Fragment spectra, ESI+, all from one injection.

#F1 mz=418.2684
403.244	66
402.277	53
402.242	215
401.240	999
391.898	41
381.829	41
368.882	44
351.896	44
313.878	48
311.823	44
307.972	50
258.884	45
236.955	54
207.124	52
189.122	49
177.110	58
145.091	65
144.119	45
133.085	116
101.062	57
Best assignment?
Ion formula probably C17H40NO10+. This scan alone may not settle the call. (p = 0.78). Observed at 2.4 min.
Annotated peaks: 401.240: C17H37O10+ loss of NH3 | 207.124: C9H19O5+ | 133.085: C6H13O3+

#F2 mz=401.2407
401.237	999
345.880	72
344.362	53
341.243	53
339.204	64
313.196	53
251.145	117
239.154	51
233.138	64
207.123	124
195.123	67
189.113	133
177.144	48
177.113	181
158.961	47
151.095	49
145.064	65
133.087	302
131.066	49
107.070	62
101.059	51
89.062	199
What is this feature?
Ion formula probably C17H37O10+. (p = 0.57). Observed at 2.4 min.
Chance of each structure for C17H36O10 [M+H]+: 0.29 OCCOCCOCCOCC(CO)(COCCO)COCCOCCO | 0.10 COC(O)COCCOCCOCCOCCOCCOCCOCCO | 0.08 OCCOCCOCC(COCCO)(COCCO)COCCOCCO | 0.53 other
Annotated peaks: 401.237: precursor | 339.204: C15H31O8+ loss of C2H6O2 | 207.123: C9H19O5+ | 195.123: C8H19O5+ | 189.113: C9H17O4+ | 177.113: C8H17O4+ | 151.095: C6H15O4+ | 145.064: C10H9O+ | 133.087: C6H13O3+ | 107.070: C4H11O3+ | 101.059: C5H9O2+ | 89.062: C4H9O2+

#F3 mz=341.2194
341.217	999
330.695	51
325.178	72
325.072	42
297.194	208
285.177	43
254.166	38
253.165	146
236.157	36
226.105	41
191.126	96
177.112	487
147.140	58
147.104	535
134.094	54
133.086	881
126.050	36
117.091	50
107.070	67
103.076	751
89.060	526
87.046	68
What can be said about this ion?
Tentatively COCCOCCOCCOCCOCCOCCOCCO (C15H32O8, [M+H]+). Likely class: Organooxygen compounds. (p = 0.65). Observed at 2.6 min.
Chance of each structure for C15H32O8 [M+H]+: 0.65 COCCOCCOCCOCCOCCOCCOCCO | 0.35 other
Annotated peaks: 341.217: precursor | 297.194: C13H29O7+ loss of C2H4O | 253.165: C11H25O6+ loss of C4H8O2 | 191.126: C9H19O4+ | 177.112: C8H17O4+ | 147.104: C7H15O3+ | 133.086: C6H13O3+ | 117.091: C6H13O2+ | 107.070: C4H11O3+ | 103.076: C5H11O2+ | 89.060: C4H9O2+ | 87.046: C4H7O2+

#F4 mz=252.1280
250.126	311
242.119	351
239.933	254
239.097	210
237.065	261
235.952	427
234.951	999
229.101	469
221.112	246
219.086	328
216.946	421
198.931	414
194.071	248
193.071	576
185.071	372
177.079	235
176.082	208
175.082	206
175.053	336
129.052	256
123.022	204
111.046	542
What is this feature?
No confident match or formula. Observed at 2.7 min.

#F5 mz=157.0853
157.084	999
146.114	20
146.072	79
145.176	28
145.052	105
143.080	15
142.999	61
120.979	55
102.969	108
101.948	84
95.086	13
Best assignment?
Ion formula probably C8H13O3+. This scan alone may not settle the call. Observed at 2.7 min.

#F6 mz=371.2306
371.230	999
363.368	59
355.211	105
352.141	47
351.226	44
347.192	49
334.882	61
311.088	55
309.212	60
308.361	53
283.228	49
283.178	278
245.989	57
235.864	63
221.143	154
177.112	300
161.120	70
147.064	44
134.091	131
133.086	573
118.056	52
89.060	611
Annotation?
Ion formula C16H35O9+; adduct and structure open. This scan alone may not settle the call. (p = 0.91). Observed at 2.5 min.
Annotated peaks: 371.230: precursor | 283.178: C12H27O7+ loss of C4H8O2 | 177.112: C8H17O4+ | 147.064: C6H11O4+ | 133.086: C6H13O3+ | 89.060: C4H9O2+

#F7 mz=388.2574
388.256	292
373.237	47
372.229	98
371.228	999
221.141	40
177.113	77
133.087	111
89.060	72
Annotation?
Likely Octaethylene glycol, OCCOCCOCCOCCOCCOCCOCCOCCO (C16H34O9, [M+NH4]+). Likely class: Organooxygen compounds. (p = 0.88). Observed at 2.5 min.
Chance of each structure for C16H34O9 [M+NH4]+: 0.88 Octaethylene glycol, OCCOCCOCCOCCOCCOCCOCCOCCO | 0.12 other
Annotated peaks: 388.256: precursor | 371.228: C16H35O9+ loss of NH3 | 177.113: C8H17O4+ | 133.087: C6H13O3+ | 89.060: C4H9O2+

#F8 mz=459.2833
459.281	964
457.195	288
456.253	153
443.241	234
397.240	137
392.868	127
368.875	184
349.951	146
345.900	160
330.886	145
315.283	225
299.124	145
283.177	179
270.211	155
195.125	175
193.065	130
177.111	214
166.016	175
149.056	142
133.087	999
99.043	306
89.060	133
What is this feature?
Likely decaethylene glycol, OCCOCCOCCOCCOCCOCCOCCOCCOCCOCCO (C20H42O11, [M+H]+). Observed at 2.7 min.

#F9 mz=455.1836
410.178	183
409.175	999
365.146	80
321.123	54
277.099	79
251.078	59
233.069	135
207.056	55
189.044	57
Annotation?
Likely metal adduct ion. (p = 0.50). Observed at 2.5 min.

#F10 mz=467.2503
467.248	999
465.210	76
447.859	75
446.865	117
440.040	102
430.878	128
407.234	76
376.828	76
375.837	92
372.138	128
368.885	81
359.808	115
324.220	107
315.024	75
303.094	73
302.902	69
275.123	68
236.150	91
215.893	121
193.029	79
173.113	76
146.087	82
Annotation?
Ion formula probably C19H40NaO11+. Another ion of the same compound would help confirm this. Observed at 2.6 min.

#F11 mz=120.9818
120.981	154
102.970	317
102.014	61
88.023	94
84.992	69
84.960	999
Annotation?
Likely inorganic or metal-containing ion. This scan alone may not settle the call. (p = 0.76). Observed at 2.4 min.

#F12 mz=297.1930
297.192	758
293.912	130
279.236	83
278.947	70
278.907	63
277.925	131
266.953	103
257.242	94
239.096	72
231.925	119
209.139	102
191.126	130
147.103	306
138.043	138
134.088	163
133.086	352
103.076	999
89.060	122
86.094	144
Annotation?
C13H29O7+; most likely C13H28O7 as [M+H]+. No structure assigned. (p = 0.74). Observed at 2.5 min.
Chance of each structure for C13H28O7 [M+H]+: 0.46 hexaethylene glycol monomethyl ether, COCCOCCOCCOCCOCCOCCO | 0.54 other
Annotated peaks: 297.192: precursor | 209.139: C9H21O5+ loss of C4H8O2 | 191.126: C9H19O4+ | 147.103: C7H15O3+ | 133.086: C6H13O3+ | 103.076: C5H11O2+ | 89.060: C4H9O2+

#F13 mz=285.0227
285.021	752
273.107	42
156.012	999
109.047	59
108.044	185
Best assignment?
Tentatively Sulfaclozine, Nc1ccc(S(=O)(=O)Nc2cncc(Cl)n2)cc1 (C10H9ClN4O2S, [M+H]+). This scan alone may not settle the call. (p = 0.53). Observed at 2.7 min.
Chance of each structure for C10H9ClN4O2S [M+H]+: 0.53 Sulfaclozine, Nc1ccc(S(=O)(=O)Nc2cncc(Cl)n2)cc1 | 0.32 Sulfachloropyridazine, Nc1ccc(S(=O)(=O)Nc2ccc(Cl)nn2)cc1 | 0.15 other
Annotated peaks: 285.021: precursor | 156.012: C6H6NO2S+ | 108.044: C6H6NO+

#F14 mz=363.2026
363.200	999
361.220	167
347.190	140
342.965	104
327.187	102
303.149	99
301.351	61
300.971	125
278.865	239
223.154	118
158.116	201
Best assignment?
Ion formula C15H32NaO8+; adduct and structure open. Another ion of the same compound would help confirm this. Observed at 2.7 min.

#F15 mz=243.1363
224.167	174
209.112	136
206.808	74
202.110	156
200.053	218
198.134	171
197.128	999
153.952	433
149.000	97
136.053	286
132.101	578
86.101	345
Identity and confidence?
Ion formula probably C11H19N2O4+. Likely class: Carboxylic acids and derivatives. (p = 0.55). Observed at 2.4 min.
Chance of each structure for C11H18N2O4 [M+H]+: 0.38 Pyroglutamylleucine, CC(C)CC(NC(=O)C1CCC(=O)N1)C(=O)O | 0.05 PyroglutamylIsoleucine, CCC(C)C(NC(=O)C1CCC(=O)N1)C(=O)O | 0.57 other
Annotated peaks: 197.128: C10H17N2O2+ loss of CH2O2 | 132.101: C6H14NO2+

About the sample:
Sample origin: Homo sapiens
Mass spectrometer: maXis
Preparation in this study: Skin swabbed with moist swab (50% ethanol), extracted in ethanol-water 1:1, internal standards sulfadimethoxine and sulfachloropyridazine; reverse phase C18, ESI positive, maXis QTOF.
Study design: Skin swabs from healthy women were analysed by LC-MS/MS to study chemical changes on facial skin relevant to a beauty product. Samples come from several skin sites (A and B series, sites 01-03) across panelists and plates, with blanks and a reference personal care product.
Clinical group: healthy
Method: C18 reverse phase, ESI positive, maXis
Extract: ethanol-water 1:1
Material: facial skin swab
Study: Shiseido skin samples
Repository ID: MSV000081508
